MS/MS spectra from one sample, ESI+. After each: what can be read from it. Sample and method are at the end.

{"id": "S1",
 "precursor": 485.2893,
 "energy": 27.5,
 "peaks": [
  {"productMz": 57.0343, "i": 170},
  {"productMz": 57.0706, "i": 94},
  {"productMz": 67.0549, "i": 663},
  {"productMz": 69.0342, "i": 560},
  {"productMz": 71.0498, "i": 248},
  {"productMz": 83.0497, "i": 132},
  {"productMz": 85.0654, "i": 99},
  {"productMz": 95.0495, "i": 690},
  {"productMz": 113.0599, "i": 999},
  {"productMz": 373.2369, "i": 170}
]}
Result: C29H41O6+; most likely C29H40O6 as [M+H]+. No structure assigned. Estimated probability 0.76.
Peak formulas, by exact mass: 57.0343: C3H5O+; 57.0706: C4H9+; 67.0549: C5H7+; 69.0342: C4H5O+; 71.0498: C4H7O+; 83.0497: C5H7O+; 85.0654: C5H9O+; 95.0495: C6H7O+; 113.0599: C6H9O2+; 373.2369: C23H33O4+

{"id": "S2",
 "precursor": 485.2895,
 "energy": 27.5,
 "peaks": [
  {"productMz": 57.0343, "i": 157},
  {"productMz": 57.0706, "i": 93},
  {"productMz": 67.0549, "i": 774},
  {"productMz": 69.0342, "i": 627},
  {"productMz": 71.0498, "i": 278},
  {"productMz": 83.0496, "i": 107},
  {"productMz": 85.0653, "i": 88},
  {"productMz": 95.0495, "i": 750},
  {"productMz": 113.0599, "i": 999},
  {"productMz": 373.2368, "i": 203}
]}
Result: C29H41O6+; most likely C29H40O6 as [M+H]+. No structure assigned. Estimated probability 0.76.
Peak formulas, by exact mass: 57.0343: C3H5O+; 57.0706: C4H9+; 67.0549: C5H7+; 69.0342: C4H5O+; 71.0498: C4H7O+; 83.0496: C5H7O+; 85.0653: C5H9O+; 95.0495: C6H7O+; 113.0599: C6H9O2+; 373.2368: C23H33O4+

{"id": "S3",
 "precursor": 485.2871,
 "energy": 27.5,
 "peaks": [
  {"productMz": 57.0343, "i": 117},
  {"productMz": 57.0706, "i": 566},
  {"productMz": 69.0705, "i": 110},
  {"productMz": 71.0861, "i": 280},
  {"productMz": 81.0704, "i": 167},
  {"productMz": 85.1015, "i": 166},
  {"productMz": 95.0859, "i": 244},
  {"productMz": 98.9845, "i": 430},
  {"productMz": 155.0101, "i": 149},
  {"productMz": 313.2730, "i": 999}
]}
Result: A weak lead: LPG 16:0, C22H45O9P, [M+H]+. Estimated probability 0.63.
Peak formulas, by exact mass: 57.0343: C3H5O+; 57.0706: C4H9+; 69.0705: C5H9+; 71.0861: C5H11+; 81.0704: C6H9+; 85.1015: C6H13+; 95.0859: C7H11+; 98.9845: H4O4P+; 155.0101: C3H8O5P+; 313.2730: C19H37O3+

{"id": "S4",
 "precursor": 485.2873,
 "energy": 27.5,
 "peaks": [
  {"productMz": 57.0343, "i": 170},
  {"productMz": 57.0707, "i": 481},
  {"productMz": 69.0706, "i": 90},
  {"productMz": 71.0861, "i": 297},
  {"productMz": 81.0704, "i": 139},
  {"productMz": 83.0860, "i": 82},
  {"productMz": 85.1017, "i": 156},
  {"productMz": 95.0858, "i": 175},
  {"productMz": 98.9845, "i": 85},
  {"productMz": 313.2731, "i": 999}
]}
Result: A weak lead: LPG 16:0, C22H45O9P, [M+H]+. Estimated probability 0.67.
Peak formulas, by exact mass: 57.0343: C3H5O+; 57.0707: C4H9+; 69.0706: C5H9+; 71.0861: C5H11+; 81.0704: C6H9+; 83.0860: C6H11+; 85.1017: C6H13+; 95.0858: C7H11+; 98.9845: H4O4P+; 313.2731: C19H37O3+

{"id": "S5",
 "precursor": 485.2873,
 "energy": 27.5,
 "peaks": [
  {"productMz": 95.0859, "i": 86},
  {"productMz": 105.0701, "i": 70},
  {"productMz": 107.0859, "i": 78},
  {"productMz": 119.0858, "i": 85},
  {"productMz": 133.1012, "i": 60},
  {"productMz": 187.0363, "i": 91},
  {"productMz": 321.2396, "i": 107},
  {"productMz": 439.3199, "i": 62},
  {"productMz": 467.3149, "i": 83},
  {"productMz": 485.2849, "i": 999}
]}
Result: Best ion formula, uncertain: C27H42NaO6+. Estimated probability 0.81.
Peak formulas, by exact mass: 95.0859: C7H11+; 105.0701: C8H9+; 107.0859: C8H11+; 119.0858: C9H11+; 133.1012: C10H13+; 187.0363: C9H8NaO3+; 321.2396: C18H34NaO3+; 485.2849: C27H42NaO6+ precursor

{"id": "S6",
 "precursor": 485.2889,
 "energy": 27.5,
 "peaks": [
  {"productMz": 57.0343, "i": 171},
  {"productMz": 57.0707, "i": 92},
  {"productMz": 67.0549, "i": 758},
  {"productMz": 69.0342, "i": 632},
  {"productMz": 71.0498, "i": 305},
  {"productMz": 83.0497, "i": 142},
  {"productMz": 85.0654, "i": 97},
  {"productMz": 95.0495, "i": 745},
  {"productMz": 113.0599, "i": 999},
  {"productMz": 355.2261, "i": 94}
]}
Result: C29H41O6+; most likely C29H40O6 as [M+H]+. No structure assigned. Estimated probability 0.76.
Peak formulas, by exact mass: 57.0343: C3H5O+; 57.0707: C4H9+; 67.0549: C5H7+; 69.0342: C4H5O+; 71.0498: C4H7O+; 83.0497: C5H7O+; 85.0654: C5H9O+; 95.0495: C6H7O+; 113.0599: C6H9O2+; 355.2261: C23H31O3+

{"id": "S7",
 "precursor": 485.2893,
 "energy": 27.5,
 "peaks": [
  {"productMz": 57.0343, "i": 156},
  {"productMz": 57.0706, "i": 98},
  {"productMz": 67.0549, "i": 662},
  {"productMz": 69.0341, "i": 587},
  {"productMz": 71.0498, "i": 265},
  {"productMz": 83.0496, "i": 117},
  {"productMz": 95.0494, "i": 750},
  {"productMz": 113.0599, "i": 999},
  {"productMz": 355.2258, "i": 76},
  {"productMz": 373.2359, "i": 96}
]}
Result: C29H41O6+; most likely C29H40O6 as [M+H]+. No structure assigned. Estimated probability 0.76.
Peak formulas, by exact mass: 57.0343: C3H5O+; 57.0706: C4H9+; 67.0549: C5H7+; 69.0341: C4H5O+; 71.0498: C4H7O+; 83.0496: C5H7O+; 95.0494: C6H7O+; 113.0599: C6H9O2+

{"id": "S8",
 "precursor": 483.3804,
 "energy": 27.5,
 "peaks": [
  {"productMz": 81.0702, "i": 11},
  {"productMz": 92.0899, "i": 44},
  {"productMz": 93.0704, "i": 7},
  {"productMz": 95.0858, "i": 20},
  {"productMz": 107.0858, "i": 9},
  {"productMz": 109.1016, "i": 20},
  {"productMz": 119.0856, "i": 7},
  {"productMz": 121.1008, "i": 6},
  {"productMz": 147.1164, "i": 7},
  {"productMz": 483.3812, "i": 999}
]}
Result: Best ion formula, uncertain: C30H52NaO3+. The call may need more than this one scan. Estimated probability 0.62.
Peak formulas, by exact mass: 81.0702: C6H9+; 93.0704: C7H9+; 95.0858: C7H11+; 107.0858: C8H11+; 109.1016: C8H13+; 119.0856: C9H11+; 121.1008: C9H13+; 147.1164: C11H15+; 483.3812: C30H52NaO3+ precursor

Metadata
Organism listed for the study: Crataegus pinnatifida
Mass spectrometer: Q Exactive
Title: Reference metabolome of Crataegus pinnatifida, several tissues, redundant spectra removed
